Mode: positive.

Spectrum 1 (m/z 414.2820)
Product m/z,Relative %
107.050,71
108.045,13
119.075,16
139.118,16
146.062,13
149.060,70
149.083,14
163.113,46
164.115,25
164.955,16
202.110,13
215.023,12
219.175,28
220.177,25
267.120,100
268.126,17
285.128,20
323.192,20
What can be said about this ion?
Low-mass fragments fit 108.045 C6H6NO+, 107.050 C7H7O+. Retention time: 5.8 min.

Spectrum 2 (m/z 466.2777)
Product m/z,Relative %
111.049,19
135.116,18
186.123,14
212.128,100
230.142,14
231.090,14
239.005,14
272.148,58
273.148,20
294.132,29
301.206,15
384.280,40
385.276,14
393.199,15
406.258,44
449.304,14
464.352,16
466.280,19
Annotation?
Losses from the precursor: C2H4O2 to 406.258. Retention time: 7.3 min.

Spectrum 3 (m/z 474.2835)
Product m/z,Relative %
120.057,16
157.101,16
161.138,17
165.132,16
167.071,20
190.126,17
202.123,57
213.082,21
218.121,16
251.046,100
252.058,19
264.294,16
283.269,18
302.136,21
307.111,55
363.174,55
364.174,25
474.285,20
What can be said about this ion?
Low-mass fragments fit 157.101 C12H13+. Retention time: 8.2 min.

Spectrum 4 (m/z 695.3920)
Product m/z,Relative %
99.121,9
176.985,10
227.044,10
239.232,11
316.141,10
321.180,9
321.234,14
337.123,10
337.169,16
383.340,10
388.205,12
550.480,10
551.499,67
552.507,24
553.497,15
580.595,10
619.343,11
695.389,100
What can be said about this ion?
Ion formula probably C39H60KO8+. Another ion of the same compound would help confirm this. Much of the strong signal is not assigned to this ion. Retention time: 8.6 min.

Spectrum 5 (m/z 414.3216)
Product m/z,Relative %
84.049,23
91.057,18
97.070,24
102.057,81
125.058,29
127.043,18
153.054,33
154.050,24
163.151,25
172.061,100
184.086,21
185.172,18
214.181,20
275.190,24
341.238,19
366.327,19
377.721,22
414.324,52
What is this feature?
Ion formula probably C23H44NO5+. Retention time: 8.6 min.

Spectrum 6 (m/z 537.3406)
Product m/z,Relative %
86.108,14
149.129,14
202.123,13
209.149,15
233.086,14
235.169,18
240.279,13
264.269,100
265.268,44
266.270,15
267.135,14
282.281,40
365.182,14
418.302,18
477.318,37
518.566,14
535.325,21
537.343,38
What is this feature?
Losses from the precursor: C2H4O2 to 477.318. Retention time: 8.8 min.

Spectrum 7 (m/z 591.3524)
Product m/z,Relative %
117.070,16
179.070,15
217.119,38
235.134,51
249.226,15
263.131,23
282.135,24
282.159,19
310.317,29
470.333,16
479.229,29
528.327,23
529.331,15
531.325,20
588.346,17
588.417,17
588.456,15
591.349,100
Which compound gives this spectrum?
Low-mass fragments fit 117.070 C9H9+. Retention time: 8.9 min.

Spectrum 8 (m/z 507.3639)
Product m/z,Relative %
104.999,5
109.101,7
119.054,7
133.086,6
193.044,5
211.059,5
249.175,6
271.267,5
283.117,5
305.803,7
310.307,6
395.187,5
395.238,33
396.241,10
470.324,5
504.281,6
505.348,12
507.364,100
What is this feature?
Low-mass fragments fit 109.101 C8H13+. Retention time: 10.3 min.

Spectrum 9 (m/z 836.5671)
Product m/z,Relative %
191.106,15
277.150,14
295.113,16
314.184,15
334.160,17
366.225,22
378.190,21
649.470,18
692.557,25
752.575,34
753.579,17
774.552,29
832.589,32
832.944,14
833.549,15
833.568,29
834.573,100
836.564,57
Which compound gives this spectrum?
Not annotated. Retention time: 11.1 min.

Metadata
Source given for the study: Homo sapiens
MS platform: maXis
Preparation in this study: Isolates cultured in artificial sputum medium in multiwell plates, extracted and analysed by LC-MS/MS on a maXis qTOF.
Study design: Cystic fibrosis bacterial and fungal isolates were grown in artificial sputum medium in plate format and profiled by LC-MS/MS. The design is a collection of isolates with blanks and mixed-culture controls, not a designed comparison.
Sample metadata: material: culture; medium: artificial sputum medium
Study: CF Strains ASM Media
